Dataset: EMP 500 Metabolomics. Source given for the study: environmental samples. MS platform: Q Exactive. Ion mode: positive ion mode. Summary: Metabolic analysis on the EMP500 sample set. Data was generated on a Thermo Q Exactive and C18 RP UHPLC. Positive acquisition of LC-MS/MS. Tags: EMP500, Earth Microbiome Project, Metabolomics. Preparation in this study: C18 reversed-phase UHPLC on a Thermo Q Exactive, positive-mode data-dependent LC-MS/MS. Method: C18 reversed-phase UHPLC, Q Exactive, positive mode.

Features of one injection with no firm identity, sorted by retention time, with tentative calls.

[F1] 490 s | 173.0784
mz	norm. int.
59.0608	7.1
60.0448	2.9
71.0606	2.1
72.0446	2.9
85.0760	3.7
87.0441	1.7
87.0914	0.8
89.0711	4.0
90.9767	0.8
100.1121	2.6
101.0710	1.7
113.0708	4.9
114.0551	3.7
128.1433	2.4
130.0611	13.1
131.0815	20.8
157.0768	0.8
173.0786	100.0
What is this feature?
Tentative composition C6H14NaO4+. This ion alone may not settle the call.

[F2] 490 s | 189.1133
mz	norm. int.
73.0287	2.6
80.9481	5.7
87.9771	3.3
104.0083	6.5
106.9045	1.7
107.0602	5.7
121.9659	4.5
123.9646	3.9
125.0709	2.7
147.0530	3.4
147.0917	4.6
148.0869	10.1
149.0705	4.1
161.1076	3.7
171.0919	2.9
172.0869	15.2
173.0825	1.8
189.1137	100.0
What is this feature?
Tentative composition C10H13N4+.

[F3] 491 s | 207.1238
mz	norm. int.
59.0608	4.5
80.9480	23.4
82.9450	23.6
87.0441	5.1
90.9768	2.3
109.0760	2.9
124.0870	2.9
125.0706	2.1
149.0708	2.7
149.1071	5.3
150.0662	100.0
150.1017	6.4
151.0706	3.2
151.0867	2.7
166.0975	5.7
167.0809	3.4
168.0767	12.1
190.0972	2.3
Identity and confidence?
Composition C10H15N4O+; not identified further. A better scan would help confirm this. Estimated probability 0.98.
Peak assignments: 59.0608 C2H7N2+ (loss of C8H8N2O) | 149.1071 C9H13N2+ (loss of CH2N2O) | 150.0662 C7H8N3O+ (loss of C3H7N) | 150.1017 C8H12N3+ (loss of C2H3NO) | 166.0975 C8H12N3O+ (loss of C2H3N)

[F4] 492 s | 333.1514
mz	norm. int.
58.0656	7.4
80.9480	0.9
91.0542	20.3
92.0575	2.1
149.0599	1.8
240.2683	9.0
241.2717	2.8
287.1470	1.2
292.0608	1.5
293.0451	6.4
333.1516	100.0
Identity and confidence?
Composition C13H26NaO8+; not identified further. This ion alone may not settle the call.

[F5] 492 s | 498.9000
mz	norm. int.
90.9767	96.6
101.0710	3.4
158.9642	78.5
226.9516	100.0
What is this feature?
Probably not a sample metabolite as such: salt cluster ion, C7H3O10F6Na6+. Estimated probability 0.96.

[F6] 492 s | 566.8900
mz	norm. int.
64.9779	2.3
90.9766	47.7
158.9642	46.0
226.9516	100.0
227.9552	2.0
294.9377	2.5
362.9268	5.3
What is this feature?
Likely inorganic or metal-containing ion. Estimated probability 0.80.

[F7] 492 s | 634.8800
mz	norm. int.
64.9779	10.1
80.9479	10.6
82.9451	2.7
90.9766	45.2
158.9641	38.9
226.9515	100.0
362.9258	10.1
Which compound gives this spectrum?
Likely inorganic or metal-containing ion. Estimated probability 0.80.

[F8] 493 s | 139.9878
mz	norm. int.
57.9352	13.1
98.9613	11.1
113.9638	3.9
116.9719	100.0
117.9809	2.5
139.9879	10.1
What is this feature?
Likely inorganic or metal-containing ion. Estimated probability 0.80.

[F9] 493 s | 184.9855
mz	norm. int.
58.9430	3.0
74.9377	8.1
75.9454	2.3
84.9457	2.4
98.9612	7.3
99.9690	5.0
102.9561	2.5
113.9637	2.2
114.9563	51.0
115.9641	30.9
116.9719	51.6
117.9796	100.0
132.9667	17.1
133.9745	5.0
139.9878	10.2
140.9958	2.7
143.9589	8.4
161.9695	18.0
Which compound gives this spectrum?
Likely inorganic or metal-containing ion. Estimated probability 0.80.

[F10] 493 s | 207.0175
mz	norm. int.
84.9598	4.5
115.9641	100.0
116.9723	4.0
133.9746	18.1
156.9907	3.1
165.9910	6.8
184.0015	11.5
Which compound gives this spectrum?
Likely inorganic or metal-containing ion. Estimated probability 0.80.

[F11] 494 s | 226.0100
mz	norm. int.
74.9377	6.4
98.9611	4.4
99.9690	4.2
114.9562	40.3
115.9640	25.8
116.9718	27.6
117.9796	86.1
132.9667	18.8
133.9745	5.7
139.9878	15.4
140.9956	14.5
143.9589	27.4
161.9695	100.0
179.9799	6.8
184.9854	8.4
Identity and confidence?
Likely inorganic or metal-containing ion. Estimated probability 0.80.

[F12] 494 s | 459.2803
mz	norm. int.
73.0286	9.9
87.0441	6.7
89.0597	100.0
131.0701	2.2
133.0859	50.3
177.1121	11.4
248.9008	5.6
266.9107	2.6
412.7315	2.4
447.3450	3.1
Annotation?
[M+H]+ of C20H42O11; probably decaethylene glycol, OCCOCCOCCOCCOCCOCCOCCOCCOCCOCCO or a near isomer. Likely class: Organooxygen compounds. Estimated probability 0.88.
Structure candidates for C20H42O11 [M+H]+, most likely first: decaethylene glycol, OCCOCCOCCOCCOCCOCCOCCOCCOCCOCCO: 46% | none of these: 54%
Peak assignments: 73.0286 C3H5O2+ | 87.0441 C4H7O2+ | 89.0597 C4H9O2+ | 133.0859 C6H13O3+ | 177.1121 C8H17O4+

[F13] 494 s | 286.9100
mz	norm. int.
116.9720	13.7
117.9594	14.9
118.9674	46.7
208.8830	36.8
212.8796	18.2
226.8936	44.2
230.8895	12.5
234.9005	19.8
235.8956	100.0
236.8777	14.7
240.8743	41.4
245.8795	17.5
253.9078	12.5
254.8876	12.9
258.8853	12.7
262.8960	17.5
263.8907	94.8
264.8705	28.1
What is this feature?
Likely inorganic or metal-containing ion. Estimated probability 0.80.

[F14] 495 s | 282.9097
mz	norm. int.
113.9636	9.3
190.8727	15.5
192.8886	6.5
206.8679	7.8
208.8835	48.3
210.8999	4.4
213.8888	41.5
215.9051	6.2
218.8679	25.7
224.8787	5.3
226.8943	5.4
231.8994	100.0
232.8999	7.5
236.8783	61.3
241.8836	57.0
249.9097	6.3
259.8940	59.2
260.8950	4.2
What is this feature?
Likely inorganic or metal-containing ion. Estimated probability 0.80.

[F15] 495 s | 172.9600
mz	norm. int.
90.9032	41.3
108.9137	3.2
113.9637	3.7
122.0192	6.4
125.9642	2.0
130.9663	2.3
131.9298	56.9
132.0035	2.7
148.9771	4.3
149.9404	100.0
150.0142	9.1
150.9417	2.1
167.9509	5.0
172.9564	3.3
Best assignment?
Likely inorganic or metal-containing ion. Estimated probability 0.80.

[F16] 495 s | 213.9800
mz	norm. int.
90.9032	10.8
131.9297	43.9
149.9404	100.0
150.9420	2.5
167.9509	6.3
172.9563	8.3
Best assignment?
Likely inorganic or metal-containing ion. Estimated probability 0.80.

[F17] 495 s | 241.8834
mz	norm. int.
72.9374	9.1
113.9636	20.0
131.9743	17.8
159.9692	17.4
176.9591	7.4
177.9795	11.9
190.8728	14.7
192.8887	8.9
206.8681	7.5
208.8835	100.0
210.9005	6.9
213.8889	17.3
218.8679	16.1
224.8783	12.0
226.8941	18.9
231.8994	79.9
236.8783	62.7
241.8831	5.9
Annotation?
Likely inorganic or metal-containing ion. Estimated probability 0.80.

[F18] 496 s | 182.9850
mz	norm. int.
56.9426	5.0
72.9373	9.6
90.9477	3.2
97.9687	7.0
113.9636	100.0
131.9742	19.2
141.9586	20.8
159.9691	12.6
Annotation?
Likely inorganic or metal-containing ion. Estimated probability 0.80.

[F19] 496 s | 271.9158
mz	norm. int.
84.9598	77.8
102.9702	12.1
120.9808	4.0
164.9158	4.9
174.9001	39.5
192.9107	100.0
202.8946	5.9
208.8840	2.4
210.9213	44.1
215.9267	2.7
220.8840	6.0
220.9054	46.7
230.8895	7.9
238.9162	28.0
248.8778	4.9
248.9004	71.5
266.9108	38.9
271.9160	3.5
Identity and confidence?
Likely inorganic or metal-containing ion. Estimated probability 0.80.

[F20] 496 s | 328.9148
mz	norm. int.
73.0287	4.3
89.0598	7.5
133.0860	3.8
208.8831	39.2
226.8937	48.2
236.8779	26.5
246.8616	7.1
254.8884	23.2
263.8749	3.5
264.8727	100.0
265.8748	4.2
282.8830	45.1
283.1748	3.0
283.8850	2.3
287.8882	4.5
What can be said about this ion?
Likely inorganic or metal-containing ion. Estimated probability 0.80.

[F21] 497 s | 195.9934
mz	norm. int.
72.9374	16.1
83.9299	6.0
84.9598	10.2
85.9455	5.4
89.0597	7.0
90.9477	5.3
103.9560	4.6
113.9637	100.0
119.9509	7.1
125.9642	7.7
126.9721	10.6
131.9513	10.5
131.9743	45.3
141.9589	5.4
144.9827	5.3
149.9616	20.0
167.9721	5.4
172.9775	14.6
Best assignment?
Likely inorganic or metal-containing ion. Estimated probability 0.80.

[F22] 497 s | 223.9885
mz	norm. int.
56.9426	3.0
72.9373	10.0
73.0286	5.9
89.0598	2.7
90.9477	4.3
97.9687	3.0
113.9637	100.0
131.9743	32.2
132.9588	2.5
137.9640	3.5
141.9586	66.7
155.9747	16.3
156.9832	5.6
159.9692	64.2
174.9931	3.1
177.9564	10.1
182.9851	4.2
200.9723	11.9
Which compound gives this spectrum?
Likely inorganic or metal-containing ion. Estimated probability 0.80.

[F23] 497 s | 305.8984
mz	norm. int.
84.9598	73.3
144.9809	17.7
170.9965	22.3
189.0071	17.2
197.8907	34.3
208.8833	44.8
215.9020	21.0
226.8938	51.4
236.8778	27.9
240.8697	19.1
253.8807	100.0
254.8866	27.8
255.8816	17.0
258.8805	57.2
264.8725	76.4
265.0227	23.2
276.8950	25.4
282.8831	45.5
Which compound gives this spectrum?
Likely inorganic or metal-containing ion. Estimated probability 0.80.

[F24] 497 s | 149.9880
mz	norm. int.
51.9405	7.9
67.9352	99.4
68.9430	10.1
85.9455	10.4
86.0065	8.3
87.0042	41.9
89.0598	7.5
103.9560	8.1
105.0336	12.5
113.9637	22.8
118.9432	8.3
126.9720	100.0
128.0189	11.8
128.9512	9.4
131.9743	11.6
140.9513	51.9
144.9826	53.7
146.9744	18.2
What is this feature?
Likely inorganic or metal-containing ion. Estimated probability 0.80.

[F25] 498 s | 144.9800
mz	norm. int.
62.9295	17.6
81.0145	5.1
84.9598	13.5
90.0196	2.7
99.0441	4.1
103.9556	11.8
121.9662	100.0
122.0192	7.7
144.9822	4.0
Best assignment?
Likely inorganic or metal-containing ion. Estimated probability 0.80.
